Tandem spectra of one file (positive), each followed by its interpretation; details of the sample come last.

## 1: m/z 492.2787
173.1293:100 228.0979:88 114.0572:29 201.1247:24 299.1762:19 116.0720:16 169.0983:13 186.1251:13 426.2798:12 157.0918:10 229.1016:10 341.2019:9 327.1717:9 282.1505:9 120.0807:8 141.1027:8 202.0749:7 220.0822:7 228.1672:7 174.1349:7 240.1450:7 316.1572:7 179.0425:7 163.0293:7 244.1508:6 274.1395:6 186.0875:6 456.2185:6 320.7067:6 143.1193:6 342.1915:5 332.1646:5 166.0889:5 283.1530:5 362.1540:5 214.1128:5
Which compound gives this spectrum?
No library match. Formula: undetermined. Small ions: 143.1193 C7H15N2O+, 120.0807 C8H10N+, 116.0720 C5H10NO2+. Elutes at 3.3 min.

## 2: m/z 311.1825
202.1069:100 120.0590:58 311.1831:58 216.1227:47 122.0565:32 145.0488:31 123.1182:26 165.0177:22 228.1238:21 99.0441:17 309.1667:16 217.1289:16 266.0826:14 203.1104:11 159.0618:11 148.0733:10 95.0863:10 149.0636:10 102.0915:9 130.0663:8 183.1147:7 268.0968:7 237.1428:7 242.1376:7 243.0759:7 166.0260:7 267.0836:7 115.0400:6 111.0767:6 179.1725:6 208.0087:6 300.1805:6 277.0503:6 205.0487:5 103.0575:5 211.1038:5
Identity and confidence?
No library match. Formula: undetermined. Small ions: 123.1182 C9H15+, 115.0400 C5H7O3+, 95.0863 C7H11+. Elutes at 3.3 min.

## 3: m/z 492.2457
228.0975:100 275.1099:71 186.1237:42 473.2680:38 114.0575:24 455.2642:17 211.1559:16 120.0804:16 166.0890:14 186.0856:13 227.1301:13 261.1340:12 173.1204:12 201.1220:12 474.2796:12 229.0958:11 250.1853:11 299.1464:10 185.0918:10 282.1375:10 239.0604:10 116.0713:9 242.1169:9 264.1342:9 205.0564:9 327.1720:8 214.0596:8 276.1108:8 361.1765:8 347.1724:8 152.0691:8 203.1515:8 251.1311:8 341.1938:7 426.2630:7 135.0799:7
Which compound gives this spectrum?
Tentative composition C23H34N5O7+. This spectrum alone may not be enough to confirm it. Elutes at 3.3 min.
Assigned peaks: 361.1765 C19H25N2O5+; 347.1724 C17H23N4O4+; 327.1720 C19H23N2O3+; 264.1342 C13H18N3O3+; 251.1311 C15H15N4+; 228.0975 C9H14N3O4+; 211.1559 C10H19N4O+; 205.0564 C5H9N4O5+; 203.1515 C8H19N4O2+; 186.1237 C8H16N3O2+; 185.0918 C8H13N2O3+; 173.1204 C12H15N+•; 120.0804 C8H10N+; 116.0713 C5H10NO2+

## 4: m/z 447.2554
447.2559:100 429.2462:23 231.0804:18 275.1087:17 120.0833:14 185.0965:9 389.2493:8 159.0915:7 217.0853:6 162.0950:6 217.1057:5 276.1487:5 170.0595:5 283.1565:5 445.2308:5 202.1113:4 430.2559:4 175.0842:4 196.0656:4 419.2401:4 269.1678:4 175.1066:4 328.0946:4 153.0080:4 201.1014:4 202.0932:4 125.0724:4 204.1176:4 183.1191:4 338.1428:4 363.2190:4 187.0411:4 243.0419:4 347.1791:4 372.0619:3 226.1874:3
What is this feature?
Tentative composition C20H40NaO9+. This scan alone may not settle the call. Elutes at 3.3 min.

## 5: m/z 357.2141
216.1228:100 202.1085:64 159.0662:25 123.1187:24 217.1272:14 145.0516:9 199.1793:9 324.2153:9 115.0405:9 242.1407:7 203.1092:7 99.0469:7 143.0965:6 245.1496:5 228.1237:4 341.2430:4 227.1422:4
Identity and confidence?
Likely magnesium adduct ion: MgC17H34N2O2Cl+. Elutes at 3.3 min.

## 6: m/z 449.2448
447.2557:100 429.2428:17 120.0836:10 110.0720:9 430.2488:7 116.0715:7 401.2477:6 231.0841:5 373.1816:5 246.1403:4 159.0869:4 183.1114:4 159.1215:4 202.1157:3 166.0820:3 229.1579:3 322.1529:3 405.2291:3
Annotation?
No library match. Formula: undetermined. Mass differences fit HF to 429.2428. Small ions: 116.0715 C5H10NO2+. Elutes at 3.4 min.

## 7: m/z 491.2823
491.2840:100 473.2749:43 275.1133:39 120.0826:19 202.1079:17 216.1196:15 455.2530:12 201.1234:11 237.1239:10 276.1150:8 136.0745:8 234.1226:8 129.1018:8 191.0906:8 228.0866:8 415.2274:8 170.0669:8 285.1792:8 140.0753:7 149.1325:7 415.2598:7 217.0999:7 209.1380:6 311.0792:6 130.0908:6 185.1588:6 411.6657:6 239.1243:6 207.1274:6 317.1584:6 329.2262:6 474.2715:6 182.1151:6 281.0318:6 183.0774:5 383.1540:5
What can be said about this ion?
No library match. Formula: undetermined. Mass differences fit H2O to 473.2749. Small ions: 149.1325 C11H17+. Elutes at 3.4 min.

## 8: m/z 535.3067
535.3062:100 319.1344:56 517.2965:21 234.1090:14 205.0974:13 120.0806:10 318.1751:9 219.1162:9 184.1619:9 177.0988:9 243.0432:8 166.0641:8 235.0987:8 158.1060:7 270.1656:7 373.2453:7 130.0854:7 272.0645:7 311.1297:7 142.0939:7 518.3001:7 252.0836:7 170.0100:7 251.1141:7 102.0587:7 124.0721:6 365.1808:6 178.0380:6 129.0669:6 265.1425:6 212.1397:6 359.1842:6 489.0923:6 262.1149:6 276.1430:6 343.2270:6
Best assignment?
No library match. Formula: undetermined. Mass differences fit H2O to 517.2965. Small ions: 170.0100 C6H4NO5+, 120.0806 C8H10N+. Commonly read as 120.0806 (phenylalanine immonium), though other structures fit. Elutes at 3.5 min.

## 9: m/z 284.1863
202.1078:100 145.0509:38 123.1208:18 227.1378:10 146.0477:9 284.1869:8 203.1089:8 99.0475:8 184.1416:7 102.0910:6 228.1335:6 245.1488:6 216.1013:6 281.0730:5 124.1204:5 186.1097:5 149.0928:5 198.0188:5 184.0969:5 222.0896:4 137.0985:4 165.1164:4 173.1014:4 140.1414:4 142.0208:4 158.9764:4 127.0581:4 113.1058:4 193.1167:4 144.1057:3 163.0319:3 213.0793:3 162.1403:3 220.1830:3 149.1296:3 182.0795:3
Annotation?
Tentative composition C15H26NO4+. Elutes at 3.5 min.
Assigned peaks: 284.1869 precursor; 202.1078 C9H16NO4+ loss of C6H10; 184.0969 C9H14NO3+; 145.0509 C6H9O4+; 102.0910 C5H12NO+

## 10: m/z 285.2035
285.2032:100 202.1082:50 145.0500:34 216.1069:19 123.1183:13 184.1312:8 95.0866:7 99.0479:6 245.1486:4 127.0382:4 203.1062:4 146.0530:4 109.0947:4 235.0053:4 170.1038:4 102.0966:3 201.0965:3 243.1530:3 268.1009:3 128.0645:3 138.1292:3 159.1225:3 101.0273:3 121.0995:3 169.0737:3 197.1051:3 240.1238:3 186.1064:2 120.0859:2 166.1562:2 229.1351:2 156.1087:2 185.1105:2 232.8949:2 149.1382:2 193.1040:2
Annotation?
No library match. Formula: undetermined. Small ions: 170.1038 C6H12N5O+. Elutes at 3.5 min.

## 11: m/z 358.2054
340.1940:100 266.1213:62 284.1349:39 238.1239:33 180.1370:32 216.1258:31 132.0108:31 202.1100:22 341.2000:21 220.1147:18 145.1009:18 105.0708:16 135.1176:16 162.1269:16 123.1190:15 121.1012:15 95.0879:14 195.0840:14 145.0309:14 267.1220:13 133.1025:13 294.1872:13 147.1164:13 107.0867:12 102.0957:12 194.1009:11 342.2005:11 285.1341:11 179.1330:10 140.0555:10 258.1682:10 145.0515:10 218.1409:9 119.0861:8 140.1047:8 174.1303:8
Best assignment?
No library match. Formula: undetermined. Small ions: 135.1176 C10H15+, 133.1025 C10H13+, 121.1012 C9H13+, 119.0861 C9H11+, 107.0867 C8H11+, 105.0708 C8H9+. Elutes at 3.5 min.

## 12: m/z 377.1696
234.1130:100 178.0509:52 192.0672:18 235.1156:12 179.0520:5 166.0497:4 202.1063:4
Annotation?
Likely formula C19H24N2O6 ([M+H]+, ion C19H25N2O6+). Likely class: Carboxylic acids and derivatives. Elutes at 3.5 min.
Assigned peaks: 234.1130 C13H16NO3+; 192.0672 C10H10NO3+; 178.0509 C9H8NO3+; 166.0497 C8H8NO3+
Candidates for C19H24N2O6 [M+H]+, with the chance of each: CC(C)CC(C(=O)N1CCCC1C(=O)O)N1Cc2c(O)cc(O)cc2C1=O (in silico) (18%); none of these (82%)

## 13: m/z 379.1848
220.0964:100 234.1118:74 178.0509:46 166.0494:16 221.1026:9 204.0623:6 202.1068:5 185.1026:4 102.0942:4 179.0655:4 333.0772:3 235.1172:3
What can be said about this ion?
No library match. Candidate ion formulas, none certain: C19H27N2O6+ (76% of fragment height). Elutes at 3.6 min.

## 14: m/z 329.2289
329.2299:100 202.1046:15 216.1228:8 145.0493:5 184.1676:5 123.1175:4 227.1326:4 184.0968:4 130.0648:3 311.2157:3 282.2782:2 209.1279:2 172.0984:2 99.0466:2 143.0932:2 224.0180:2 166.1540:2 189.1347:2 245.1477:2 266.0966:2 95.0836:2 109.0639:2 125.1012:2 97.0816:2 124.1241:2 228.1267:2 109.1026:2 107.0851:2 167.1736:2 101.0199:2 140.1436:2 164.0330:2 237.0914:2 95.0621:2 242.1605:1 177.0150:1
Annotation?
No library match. Formula: undetermined. Small ions: 123.1175 C9H15+, 109.1026 C8H13+. Elutes at 3.7 min.

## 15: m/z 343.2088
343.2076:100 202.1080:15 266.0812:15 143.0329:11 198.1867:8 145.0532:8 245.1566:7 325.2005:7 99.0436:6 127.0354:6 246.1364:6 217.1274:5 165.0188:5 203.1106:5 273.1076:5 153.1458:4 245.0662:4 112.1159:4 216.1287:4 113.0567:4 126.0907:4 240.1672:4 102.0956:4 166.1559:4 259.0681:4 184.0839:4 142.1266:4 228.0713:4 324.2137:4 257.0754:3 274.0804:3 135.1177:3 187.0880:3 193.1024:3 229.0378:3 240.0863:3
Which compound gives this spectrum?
Composition C16H32NaO6+; not identified further. This scan alone may not settle the call. Elutes at 3.7 min.

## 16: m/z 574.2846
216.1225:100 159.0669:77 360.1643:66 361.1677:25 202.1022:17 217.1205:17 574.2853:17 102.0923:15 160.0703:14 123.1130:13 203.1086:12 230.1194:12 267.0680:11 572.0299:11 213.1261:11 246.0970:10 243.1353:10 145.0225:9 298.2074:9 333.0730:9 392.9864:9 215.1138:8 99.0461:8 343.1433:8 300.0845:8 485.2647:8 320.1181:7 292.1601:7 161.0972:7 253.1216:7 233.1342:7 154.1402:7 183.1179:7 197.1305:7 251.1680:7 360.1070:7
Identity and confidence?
Tentative composition C27H44NO12+. This scan alone may not settle the call. Elutes at 3.8 min.
Assigned peaks: 574.2853 precursor; 320.1181 C9H22NO11+; 253.1216 C17H17O2+; 246.0970 C10H16NO6+; 233.1342 C18H17+; 230.1194 C14H16NO2+; 216.1225 C10H18NO4+; 203.1086 C13H15O2+; 183.1179 C14H15+; 161.0972 C11H13O+; 102.0923 C5H12NO+

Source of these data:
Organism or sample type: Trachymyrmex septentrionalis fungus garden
Mass spectrometer: maXis
Method: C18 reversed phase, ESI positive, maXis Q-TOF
Extract: dichloromethane:methanol 2:1
Material: fungus garden
Data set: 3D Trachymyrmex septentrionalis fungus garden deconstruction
